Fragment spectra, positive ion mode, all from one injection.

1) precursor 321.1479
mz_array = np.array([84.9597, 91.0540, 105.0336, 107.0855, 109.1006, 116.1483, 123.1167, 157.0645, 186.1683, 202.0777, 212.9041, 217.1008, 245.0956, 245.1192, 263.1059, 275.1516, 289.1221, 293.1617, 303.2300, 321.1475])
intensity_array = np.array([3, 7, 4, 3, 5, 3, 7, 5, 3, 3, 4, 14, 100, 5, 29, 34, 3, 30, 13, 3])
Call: Tentative composition C21H21O3+. RT 5.2 min.
Annotated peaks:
- 321.1475 C21H21O3+ (precursor)
- 263.1059 C18H15O2+ (C3H6O lost)
- 245.0956 C18H13O+ (C3H8O2 lost)
- 217.1008 C17H13+
- 157.0645 C11H9O+
- 123.1167 C9H15+
- 109.1006 C8H13+
- 105.0336 C7H5O+
- 91.0540 C7H7+

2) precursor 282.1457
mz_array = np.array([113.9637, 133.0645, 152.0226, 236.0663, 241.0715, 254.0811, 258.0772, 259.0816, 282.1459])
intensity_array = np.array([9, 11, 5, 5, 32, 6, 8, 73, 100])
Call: Composition C16H21NNaO2+; not identified further. Another ion of the same compound would help confirm this. RT 3.7 min.

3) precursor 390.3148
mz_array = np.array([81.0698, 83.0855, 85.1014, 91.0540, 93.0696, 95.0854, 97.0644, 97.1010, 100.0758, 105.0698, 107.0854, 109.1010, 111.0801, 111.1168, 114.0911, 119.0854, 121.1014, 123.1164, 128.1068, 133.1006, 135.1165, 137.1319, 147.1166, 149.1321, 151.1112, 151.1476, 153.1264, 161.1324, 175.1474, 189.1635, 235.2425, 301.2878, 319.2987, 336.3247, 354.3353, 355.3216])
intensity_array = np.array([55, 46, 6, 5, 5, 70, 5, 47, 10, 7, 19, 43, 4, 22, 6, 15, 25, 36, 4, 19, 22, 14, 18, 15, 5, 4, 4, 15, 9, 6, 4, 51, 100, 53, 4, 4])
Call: Low-mass fragments fit 161.1324 C12H17+, 149.1321 C11H17+, 147.1166 C11H15+, 137.1319 C10H17+, 135.1165 C10H15+, 133.1006 C10H13+, 123.1164 C9H15+, 121.1014 C9H13+, 119.0854 C9H11+, 114.0911 C6H12NO+, 111.1168 C8H15+, 109.1010 C8H13+, 107.0854 C8H11+, 105.0698 C8H9+, 100.0758 C5H10NO+, 97.1010 C7H13+, 95.0854 C7H11+, 85.1014 C6H13+, 83.0855 C6H11+, 81.0698 C6H9+. RT 6.2 min.

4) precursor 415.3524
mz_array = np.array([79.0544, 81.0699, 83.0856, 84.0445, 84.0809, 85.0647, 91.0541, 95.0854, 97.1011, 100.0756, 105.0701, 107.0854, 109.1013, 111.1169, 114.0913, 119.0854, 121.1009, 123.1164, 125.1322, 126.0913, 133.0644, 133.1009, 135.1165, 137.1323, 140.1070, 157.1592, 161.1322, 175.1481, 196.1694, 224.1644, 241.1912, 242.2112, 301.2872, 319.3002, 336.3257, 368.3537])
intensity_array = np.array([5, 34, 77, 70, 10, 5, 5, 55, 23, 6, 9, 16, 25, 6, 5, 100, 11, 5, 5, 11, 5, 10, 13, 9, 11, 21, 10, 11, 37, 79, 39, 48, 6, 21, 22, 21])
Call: Ranked ion formulas (unconfirmed): C23H47N2O4+ (96% of fragment height). Top candidate: [M+H]+ of C23H46N2O4. Assuming C23H47N2O4+: main product ions: 336.3257 C22H42NO+, 319.3002 C22H39O+, 301.2872 C22H37+, 242.2112 C14H28NO2+, 241.1912 C13H25N2O2+, 224.1644 C13H22NO2+, 196.1694 C12H22NO+, 175.1481 C13H19+, 161.1322 C12H17+, 157.1592 C10H21O+, 140.1070 C8H14NO+, 137.1323 C10H17+, 135.1165 C10H15+, 133.1009 C10H13+, 133.0644 C9H9O+, 126.0913 C7H12NO+, 125.1322 C9H17+, 123.1164 C9H15+, 121.1009 C9H13+, 119.0854 C9H11+, 114.0913 C6H12NO+, 111.1169 C8H15+, 109.1013 C8H13+, 107.0854 C8H11+, 105.0701 C8H9+, 100.0756 C5H10NO+, 97.1011 C7H13+, 95.0854 C7H11+, 91.0541 C7H7+, 85.0647 C5H9O+, 84.0809 C5H10N+, 84.0445 C4H6NO+, 83.0856 C6H11+, 81.0699 C6H9+, 79.0544 C6H7+. RT 6.5 min.

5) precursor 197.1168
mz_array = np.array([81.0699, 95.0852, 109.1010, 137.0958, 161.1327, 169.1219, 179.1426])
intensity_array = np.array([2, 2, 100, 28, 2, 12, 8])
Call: C11H17O3+; most likely C11H16O3 as [M+H]+. No structure assigned. RT 3.2 min.
Chance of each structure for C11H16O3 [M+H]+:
- COC(=O)C12CCC(CC1=O)C2(C)C: 9%
- CC(=O)OC12CCC(CC1=O)C2(C)C: 9%
- something else: 82%
Annotated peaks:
- 169.1219 C10H17O2+ (CO lost)
- 137.0958 C9H13O+ (C2H4O2 lost)
- 109.1010 C8H13+ (C3H4O3 lost)

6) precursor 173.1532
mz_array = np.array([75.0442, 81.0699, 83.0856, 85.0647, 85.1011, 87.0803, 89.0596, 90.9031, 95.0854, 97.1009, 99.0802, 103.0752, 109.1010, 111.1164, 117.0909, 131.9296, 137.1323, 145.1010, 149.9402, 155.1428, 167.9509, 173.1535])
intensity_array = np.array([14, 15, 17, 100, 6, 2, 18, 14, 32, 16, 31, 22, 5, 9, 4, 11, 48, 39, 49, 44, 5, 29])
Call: C10H21O2+; most likely C10H20O2 as [M+H]+. No structure assigned. RT 4.5 min.
Annotated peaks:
- 173.1535 C10H21O2+ (precursor)
- 155.1428 C10H19O+ (H2O lost)
- 137.1323 C10H17+ (2 H2O lost)
- 111.1164 C8H15+ (C2H6O2 lost)
- 109.1010 C8H13+ (C2H8O2 lost)
- 103.0752 C5H11O2+ (C5H10 lost)
- 99.0802 C6H11O+ (C4H10O lost)
- 97.1009 C7H13+ (C3H8O2 lost)
- 95.0854 C7H11+ (C3H10O2 lost)
- 85.1011 C6H13+ (C4H8O2 lost)
- 85.0647 C5H9O+ (C5H12O lost)
- 83.0856 C6H11+ (C4H10O2 lost)
- 81.0699 C6H9+ (C4H12O2 lost)
- 75.0442 C3H7O2+ (C7H14 lost)

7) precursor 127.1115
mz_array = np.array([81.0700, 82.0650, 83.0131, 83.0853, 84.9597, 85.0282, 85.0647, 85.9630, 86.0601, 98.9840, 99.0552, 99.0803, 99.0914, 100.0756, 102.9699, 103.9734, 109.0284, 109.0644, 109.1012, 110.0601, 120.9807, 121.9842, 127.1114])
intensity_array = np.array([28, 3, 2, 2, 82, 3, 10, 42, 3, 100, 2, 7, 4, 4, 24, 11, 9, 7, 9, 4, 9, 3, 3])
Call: C8H15O+; most likely C8H14O as [M+H]+. No structure assigned. Some main peaks are unassigned, so the spectrum may be mixed. RT 3.8 min.

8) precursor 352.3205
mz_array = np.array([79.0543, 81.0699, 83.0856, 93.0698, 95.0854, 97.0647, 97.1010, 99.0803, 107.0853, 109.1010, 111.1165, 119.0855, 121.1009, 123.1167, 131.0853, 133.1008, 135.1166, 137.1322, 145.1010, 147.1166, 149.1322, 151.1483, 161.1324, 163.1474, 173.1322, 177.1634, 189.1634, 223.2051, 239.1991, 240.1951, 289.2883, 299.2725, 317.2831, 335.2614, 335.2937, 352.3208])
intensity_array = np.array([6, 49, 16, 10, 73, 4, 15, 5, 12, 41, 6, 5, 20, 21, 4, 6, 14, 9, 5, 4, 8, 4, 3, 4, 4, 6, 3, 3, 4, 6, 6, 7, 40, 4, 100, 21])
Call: Tentatively the lipid FA 22:3 (C22H38O2, [M+NH4]+). RT 5.1 min.
Annotated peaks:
- 352.3208 C22H42NO2+ (precursor)
- 335.2937 C22H39O2+ (NH3 lost)
- 317.2831 C22H37O+ (H2O + NH3 lost)
- 299.2725 C22H35+ (2 H2O + NH3 lost)
- 289.2883 C21H37+ (CH5NO2 lost)
- 240.1951 C14H26NO2+
- 177.1634 C13H21+
- 173.1322 C13H17+
- 149.1322 C11H17+
- 145.1010 C11H13+
- 137.1322 C10H17+
- 135.1166 C10H15+
- 133.1008 C10H13+
- 123.1167 C9H15+
- 121.1009 C9H13+
- 119.0855 C9H11+
- 111.1165 C8H15+
- 109.1010 C8H13+
- 107.0853 C8H11+
- 99.0803 C6H11O+
- 97.1010 C7H13+
- 97.0647 C6H9O+
- 95.0854 C7H11+
- 93.0698 C7H9+
- 83.0856 C6H11+
- 81.0699 C6H9+
- 79.0543 C6H7+

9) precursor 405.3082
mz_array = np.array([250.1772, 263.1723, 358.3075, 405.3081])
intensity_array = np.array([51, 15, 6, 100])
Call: Tentative composition C22H42N2NaO3+. RT 6.5 min.
Annotated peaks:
- 405.3081 C22H42N2NaO3+ (precursor)
- 263.1723 C13H24N2NaO2+
- 250.1772 C13H25NNaO2+

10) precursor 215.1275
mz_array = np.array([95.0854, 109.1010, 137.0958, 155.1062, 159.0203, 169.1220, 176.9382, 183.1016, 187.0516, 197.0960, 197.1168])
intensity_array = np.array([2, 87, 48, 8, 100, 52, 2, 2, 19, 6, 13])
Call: C11H19O4+; most likely C11H18O4 as [M+H]+. No structure assigned. RT 3.2 min.
Chance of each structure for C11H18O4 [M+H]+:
- Methyl camphorate, (+)-, COC(=O)C1CCC(C)(C(=O)O)C1(C)C: 12%
- Monomethyl camphorate, COC(=O)C1(C)CCC(C(=O)O)C1(C)C: 5%
- something else: 83%
Annotated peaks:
- 197.1168 C11H17O3+ (H2O lost)
- 169.1220 C10H17O2+ (CH2O2 lost)
- 155.1062 C9H15O2+ (C2H4O2 lost)
- 137.0958 C9H13O+ (C2H6O3 lost)
- 109.1010 C8H13+

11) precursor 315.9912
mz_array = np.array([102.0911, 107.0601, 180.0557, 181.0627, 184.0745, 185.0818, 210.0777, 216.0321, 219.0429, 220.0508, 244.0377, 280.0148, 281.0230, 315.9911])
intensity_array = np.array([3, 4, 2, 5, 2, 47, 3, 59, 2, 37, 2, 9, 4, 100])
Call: Neutral losses: HCl to 280.0148. Low-mass fragments fit 107.0601 C6H7N2+, 102.0911 C5H12NO+. RT 3.1 min.

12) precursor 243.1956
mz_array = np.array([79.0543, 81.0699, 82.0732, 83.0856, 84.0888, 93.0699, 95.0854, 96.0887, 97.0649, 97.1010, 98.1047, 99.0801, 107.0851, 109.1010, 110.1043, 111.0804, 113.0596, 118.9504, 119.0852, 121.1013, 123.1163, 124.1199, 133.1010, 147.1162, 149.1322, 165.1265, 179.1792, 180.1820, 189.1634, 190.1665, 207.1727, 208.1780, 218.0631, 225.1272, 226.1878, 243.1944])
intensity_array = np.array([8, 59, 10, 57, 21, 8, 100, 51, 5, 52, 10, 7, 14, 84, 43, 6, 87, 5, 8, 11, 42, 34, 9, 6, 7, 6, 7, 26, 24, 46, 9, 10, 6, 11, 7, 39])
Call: C14H27O3+; most likely C14H26O3 as [M+H]+. No structure assigned. RT 3.9 min.
Chance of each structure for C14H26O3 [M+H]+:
- 13-keto myristic acid, CC(=O)CCCCCCCCCCCC(=O)O: 19%
- something else: 81%
Annotated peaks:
- 243.1944 C14H27O3+ (precursor)
- 189.1634 C14H21+ (3 H2O lost)
- 179.1792 C13H23+ (CH2O2 + H2O lost)
- 165.1265 C11H17O+ (C3H10O2 lost)
- 149.1322 C11H17+ (C3H10O3 lost)
- 147.1162 C11H15+ (C3H12O3 lost)
- 133.1010 C10H13+
- 123.1163 C9H15+
- 121.1013 C9H13+
- 119.0852 C9H11+
- 113.0596 C6H9O2+
- 111.0804 C7H11O+
- 109.1010 C8H13+
- 107.0851 C8H11+
- 99.0801 C6H11O+
- 97.1010 C7H13+
- 97.0649 C6H9O+
- 95.0854 C7H11+
- 93.0699 C7H9+
- 83.0856 C6H11+
- 81.0699 C6H9+
- 79.0543 C6H7+

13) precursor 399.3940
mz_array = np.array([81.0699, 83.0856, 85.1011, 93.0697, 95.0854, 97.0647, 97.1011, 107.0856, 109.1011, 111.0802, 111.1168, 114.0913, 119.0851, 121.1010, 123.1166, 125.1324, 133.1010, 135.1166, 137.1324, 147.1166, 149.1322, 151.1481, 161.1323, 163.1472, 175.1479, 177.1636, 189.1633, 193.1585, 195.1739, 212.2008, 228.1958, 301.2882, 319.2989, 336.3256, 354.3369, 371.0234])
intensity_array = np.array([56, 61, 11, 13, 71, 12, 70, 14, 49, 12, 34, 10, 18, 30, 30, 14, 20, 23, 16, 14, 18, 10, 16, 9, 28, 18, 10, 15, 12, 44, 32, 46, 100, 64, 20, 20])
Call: Ranked ion formulas (unconfirmed): C24H51N2O2+ (83% of fragment height). Neutral losses: C2H7N to 354.3369. Low-mass fragments fit 163.1472 C12H19+, 161.1323 C12H17+, 151.1481 C11H19+, 149.1322 C11H17+, 147.1166 C11H15+, 137.1324 C10H17+, 135.1166 C10H15+, 133.1010 C10H13+, 125.1324 C9H17+, 123.1166 C9H15+, 121.1010 C9H13+, 119.0851 C9H11+, 114.0913 C6H12NO+, 111.1168 C8H15+, 111.0802 C7H11O+, 109.1011 C8H13+, 107.0856 C8H11+, 97.1011 C7H13+, 97.0647 C6H9O+, 95.0854 C7H11+, 93.0697 C7H9+, 85.1011 C6H13+, 83.0856 C6H11+, 81.0699 C6H9+. RT 6.4 min.

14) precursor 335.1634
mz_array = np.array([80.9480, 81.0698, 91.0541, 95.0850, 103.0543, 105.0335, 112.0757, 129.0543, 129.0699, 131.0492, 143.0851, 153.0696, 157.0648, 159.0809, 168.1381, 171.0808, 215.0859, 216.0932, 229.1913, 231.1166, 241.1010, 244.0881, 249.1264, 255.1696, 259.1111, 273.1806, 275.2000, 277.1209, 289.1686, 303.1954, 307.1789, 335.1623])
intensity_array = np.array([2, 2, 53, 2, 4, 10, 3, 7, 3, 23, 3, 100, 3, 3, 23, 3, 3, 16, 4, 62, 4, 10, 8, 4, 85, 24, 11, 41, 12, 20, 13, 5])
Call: Tentative composition C22H23O3+. RT 5.4 min.
Chance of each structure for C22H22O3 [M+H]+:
- COCCOC(=O)C12C(c3ccccc3)CC3c4ccccc4C1C32: 10%
- COCCOC(=O)C12c3ccccc3C1C=CCC2c1ccccc1: 6%
- something else: 84%
Annotated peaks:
- 335.1623 C22H23O3+ (precursor)
- 277.1209 C19H17O2+ (C3H6O lost)
- 259.1111 C19H15O+ (C3H8O2 lost)
- 249.1264 C18H17O+ (C4H6O2 lost)
- 241.1010 C19H13+ (C3H10O3 lost)
- 231.1166 C18H15+
- 216.0932 C17H12+•
- 153.0696 C12H9+
- 131.0492 C9H7O+
- 129.0543 C6H9O3+
- 105.0335 C7H5O+
- 103.0543 C8H7+
- 91.0541 C7H7+

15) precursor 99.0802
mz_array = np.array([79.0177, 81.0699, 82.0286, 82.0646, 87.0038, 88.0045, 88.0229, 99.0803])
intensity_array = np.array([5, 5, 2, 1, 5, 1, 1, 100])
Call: C6H11O+; most likely C6H10O as [M+H]+. No structure assigned. RT 3.1 min.

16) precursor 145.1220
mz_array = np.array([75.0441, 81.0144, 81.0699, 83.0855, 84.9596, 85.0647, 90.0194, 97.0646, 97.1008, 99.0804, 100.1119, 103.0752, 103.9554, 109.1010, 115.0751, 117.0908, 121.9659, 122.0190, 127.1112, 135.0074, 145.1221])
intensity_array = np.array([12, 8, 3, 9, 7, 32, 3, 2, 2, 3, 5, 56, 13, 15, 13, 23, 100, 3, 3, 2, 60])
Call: C8H17O2+; most likely C8H16O2 as [M+H]+. No structure assigned. RT 3.8 min.
Chance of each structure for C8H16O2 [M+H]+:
- Methyl heptanoate, CCCCCCC(=O)OC: 21%
- ethyl hexanoate, CCCCCC(=O)OCC: 12%
- Manzanate, CCCC(C)C(=O)OCC: 11%
- Isopropyl isovalerate, CC(C)CC(=O)OC(C)C: 8%
- propan-2-yl (2R)-2-methylbutanoate, CCC(C)C(=O)OC(C)C: 4%
- something else: 44%
Annotated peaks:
- 145.1221 C8H17O2+ (precursor)
- 117.0908 C6H13O2+ (C2H4 lost)
- 115.0751 C6H11O2+ (C2H6 lost)
- 109.1010 C8H13+ (2 H2O lost)
- 103.0752 C5H11O2+ (C3H6 lost)
- 85.0647 C5H9O+ (C3H8O lost)
- 83.0855 C6H11+ (C2H6O2 lost)
- 75.0441 C3H7O2+ (C5H10 lost)

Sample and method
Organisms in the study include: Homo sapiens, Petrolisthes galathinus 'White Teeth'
Instrument: Q Exactive
Preparation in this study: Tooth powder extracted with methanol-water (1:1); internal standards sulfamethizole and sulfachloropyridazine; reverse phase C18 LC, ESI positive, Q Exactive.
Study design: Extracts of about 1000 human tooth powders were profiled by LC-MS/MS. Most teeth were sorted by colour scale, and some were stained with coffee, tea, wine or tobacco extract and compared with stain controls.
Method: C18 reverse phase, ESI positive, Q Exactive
Extract: methanol-water (1:1)
Project: phase2 1000 teeth
